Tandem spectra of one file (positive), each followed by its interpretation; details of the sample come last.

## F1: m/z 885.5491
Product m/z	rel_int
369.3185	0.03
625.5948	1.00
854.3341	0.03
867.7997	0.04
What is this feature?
Ion formula probably C47H82O13P+. This scan alone may not settle the call. It comes off at 2725 s.

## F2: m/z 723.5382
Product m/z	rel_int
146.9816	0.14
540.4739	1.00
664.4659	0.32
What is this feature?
Tentatively the lipid SM 34:2;O2 (C39H77N2O6P, [M+Na]+). Estimated probability 0.54. It comes off at 2793 s.
Peak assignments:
- 146.9816 = C2H5NaO4P+
- 664.4659 = C36H68NNaO6P+

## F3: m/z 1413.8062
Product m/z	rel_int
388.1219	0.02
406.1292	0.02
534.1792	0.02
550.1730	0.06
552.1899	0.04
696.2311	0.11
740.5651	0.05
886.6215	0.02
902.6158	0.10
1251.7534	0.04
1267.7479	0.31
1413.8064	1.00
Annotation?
Precursor loses C6H10O4 to 1267.7479, C6H10O5 to 1251.7534. It comes off at 2848 s.

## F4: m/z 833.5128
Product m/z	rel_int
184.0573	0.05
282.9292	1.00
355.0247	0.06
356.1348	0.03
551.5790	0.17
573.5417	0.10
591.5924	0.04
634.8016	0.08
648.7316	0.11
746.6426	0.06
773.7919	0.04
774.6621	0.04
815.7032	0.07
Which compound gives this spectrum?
Ion formula probably C41H79NaO13P+. This scan alone may not settle the call. Much of the strong signal is not assigned to this ion. It comes off at 2907 s.

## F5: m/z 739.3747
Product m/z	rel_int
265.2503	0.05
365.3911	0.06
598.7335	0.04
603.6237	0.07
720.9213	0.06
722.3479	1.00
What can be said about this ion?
Candidate ion formulas, none certain: C36H59N4O8S2+ (score 0.32, explains 48%). Precursor loses NH3 to 722.3479. It comes off at 2973 s.

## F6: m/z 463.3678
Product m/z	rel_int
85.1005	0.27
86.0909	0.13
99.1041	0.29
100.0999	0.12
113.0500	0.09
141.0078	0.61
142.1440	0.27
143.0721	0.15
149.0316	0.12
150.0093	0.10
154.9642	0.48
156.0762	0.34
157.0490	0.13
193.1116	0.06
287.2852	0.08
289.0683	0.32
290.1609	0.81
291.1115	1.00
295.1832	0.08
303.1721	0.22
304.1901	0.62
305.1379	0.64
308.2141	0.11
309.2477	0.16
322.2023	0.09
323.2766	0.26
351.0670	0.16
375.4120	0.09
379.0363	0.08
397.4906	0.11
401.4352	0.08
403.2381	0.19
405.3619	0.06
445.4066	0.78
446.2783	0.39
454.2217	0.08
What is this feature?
Low-mass fragments fit 156.0762 C6H10N3O2+, 85.1005 C6H13+. It comes off at 2980 s.

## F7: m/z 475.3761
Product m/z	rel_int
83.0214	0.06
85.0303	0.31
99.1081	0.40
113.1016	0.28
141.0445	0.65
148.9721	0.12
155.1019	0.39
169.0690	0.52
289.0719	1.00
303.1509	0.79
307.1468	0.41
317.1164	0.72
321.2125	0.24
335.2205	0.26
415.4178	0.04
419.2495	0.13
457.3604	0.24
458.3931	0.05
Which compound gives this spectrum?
Ion formula probably C30H51O4+. This scan alone may not settle the call. Much of the strong signal is not assigned to this ion. It comes off at 3103 s.

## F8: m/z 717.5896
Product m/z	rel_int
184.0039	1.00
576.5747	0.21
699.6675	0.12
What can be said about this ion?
Ion formula probably C40H82N2O6P+. This scan alone may not settle the call. It comes off at 3201 s.

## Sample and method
Organism: Homo sapiens
Instrument: LTQ Orbitrap Velos
Material: Calu-3 2B4 cells
Time: 7 hours
Method: lipidomics, positive mode
Treatment: icMERS-CoV infection
Dataset: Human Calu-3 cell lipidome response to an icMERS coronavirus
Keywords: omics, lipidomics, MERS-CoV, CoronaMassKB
